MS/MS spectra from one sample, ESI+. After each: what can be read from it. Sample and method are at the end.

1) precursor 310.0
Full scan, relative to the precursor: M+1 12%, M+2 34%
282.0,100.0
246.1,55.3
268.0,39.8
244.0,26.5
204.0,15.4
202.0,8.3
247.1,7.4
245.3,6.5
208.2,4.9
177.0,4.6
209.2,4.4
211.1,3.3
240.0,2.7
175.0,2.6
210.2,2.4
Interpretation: Reads as inorganic or metal-containing ion. This scan alone may not settle the call. Estimated probability 0.78. Retention 3.2 min. Energy setting: 35.

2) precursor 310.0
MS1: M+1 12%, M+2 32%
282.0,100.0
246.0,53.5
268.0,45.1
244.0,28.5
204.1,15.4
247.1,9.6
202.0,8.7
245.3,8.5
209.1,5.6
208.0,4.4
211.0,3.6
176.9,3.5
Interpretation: Reads as inorganic or metal-containing ion. This scan alone may not settle the call. Estimated probability 0.78. Retention 3.4 min. Energy setting: 35.

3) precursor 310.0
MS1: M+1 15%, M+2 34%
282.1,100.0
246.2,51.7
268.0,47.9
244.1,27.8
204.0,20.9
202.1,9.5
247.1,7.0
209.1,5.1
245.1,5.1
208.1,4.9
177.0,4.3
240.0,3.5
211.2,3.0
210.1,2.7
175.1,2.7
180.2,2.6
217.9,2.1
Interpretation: Reads as inorganic or metal-containing ion. This scan alone may not settle the call. Estimated probability 0.78. Retention 3.1 min. Energy setting: 35.

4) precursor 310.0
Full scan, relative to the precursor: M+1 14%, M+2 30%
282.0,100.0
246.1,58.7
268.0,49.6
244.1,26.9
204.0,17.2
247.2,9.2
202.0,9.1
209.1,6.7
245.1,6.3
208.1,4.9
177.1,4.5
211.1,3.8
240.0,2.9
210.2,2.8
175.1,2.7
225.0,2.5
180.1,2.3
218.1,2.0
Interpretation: Reads as inorganic or metal-containing ion. This scan alone may not settle the call. Estimated probability 0.78. Retention 3.2 min. Energy setting: 35.

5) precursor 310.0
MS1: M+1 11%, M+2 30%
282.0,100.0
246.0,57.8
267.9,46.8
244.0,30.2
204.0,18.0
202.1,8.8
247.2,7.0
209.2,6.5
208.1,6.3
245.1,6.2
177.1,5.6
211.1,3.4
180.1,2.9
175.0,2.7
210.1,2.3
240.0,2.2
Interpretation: Reads as inorganic or metal-containing ion. This scan alone may not settle the call. Estimated probability 0.78. Retention 3.2 min. Energy setting: 35.

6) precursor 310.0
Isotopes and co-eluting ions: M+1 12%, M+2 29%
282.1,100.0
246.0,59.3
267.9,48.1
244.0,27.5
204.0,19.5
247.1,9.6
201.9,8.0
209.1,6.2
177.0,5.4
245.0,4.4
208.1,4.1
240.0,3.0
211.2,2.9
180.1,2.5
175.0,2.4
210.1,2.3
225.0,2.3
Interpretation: Reads as inorganic or metal-containing ion. This scan alone may not settle the call. Estimated probability 0.78. Retention 3.4 min. Energy setting: 35.

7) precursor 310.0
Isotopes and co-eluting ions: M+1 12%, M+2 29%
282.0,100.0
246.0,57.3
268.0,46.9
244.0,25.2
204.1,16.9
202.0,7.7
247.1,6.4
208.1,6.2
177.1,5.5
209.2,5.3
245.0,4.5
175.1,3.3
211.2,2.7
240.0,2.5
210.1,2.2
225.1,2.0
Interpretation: Reads as inorganic or metal-containing ion. This scan alone may not settle the call. Estimated probability 0.78. Retention 3.1 min. Energy setting: 35.

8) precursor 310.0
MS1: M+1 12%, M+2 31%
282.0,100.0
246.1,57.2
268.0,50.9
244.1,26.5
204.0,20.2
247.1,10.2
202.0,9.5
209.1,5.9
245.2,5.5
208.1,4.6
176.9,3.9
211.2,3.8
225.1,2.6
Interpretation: Reads as inorganic or metal-containing ion. This scan alone may not settle the call. Estimated probability 0.78. Retention 3.4 min. Energy setting: 35.

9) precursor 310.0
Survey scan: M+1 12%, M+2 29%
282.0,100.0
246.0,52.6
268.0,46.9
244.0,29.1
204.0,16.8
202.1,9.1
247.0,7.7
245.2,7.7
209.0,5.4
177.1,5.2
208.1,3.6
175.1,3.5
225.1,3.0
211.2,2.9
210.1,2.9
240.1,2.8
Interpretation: Reads as inorganic or metal-containing ion. This scan alone may not settle the call. Estimated probability 0.78. Retention 3.1 min. Energy setting: 35.

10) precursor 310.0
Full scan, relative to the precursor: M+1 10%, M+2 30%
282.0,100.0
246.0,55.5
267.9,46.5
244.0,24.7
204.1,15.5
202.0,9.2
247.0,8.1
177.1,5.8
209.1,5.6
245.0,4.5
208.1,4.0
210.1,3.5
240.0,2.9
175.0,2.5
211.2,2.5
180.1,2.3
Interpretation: Reads as inorganic or metal-containing ion. This scan alone may not settle the call. Estimated probability 0.78. Retention 3.3 min. Energy setting: 35.

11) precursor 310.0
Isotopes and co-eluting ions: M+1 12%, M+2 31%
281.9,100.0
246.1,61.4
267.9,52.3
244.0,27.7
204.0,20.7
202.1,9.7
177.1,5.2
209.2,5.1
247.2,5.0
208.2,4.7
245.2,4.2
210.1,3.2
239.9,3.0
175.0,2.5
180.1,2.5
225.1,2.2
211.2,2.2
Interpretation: Reads as inorganic or metal-containing ion. This scan alone may not settle the call. Estimated probability 0.78. Retention 3.3 min. Energy setting: 35.

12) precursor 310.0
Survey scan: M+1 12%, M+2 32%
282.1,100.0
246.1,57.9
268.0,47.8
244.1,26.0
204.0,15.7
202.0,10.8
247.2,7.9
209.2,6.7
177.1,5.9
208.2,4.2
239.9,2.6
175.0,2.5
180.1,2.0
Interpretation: Reads as inorganic or metal-containing ion. This scan alone may not settle the call. Estimated probability 0.78. Retention 3.1 min. Energy setting: 35.

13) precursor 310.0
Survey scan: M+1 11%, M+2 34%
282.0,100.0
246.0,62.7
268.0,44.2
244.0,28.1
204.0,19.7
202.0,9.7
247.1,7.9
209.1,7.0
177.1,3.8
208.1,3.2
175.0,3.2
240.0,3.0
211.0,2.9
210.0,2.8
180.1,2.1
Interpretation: Reads as inorganic or metal-containing ion. This scan alone may not settle the call. Estimated probability 0.78. Retention 3.4 min. Energy setting: 35.

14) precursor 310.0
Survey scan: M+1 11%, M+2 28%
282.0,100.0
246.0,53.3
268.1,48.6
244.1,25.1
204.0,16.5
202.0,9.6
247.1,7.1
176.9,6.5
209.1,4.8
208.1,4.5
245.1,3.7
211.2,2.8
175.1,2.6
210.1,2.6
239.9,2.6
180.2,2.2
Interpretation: Reads as inorganic or metal-containing ion. This scan alone may not settle the call. Estimated probability 0.78. Retention 3.0 min. Energy setting: 35.

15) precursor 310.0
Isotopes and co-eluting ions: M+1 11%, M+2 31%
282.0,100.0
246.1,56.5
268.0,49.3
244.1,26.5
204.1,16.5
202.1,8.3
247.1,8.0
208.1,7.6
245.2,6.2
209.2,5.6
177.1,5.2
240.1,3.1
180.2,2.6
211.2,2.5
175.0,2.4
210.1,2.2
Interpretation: Reads as inorganic or metal-containing ion. This scan alone may not settle the call. Estimated probability 0.78. Retention 3.2 min. Energy setting: 35.

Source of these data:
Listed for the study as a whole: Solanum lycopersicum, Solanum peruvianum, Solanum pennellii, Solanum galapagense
Mass spectrometer: LTQ-FT (Thermo Fisher Scientific)
This injection: cultivar: Micro-Tom; tissue: fruit; organism: Solanum lycopersicum
Title: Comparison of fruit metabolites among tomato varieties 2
